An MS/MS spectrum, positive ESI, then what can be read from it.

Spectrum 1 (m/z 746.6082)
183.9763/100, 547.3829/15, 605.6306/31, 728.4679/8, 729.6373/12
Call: Best ion formula, uncertain: C42H85NO7P+. This scan alone may not settle the call. RT 77.0 min.

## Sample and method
Organism: Homo sapiens
Instrument: LTQ Orbitrap Velos
Preparation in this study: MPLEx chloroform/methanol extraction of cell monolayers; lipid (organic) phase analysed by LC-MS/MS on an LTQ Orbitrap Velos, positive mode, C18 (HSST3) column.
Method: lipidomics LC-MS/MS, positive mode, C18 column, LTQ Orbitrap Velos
Time: 12 h
Strain: Calu-3
Material: cultured lung cells, lipid extract
Extract: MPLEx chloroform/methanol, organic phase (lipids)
Treatment: mock infection
Study: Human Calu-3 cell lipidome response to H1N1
Tags: omics, lipidomics, H7N9
MassIVE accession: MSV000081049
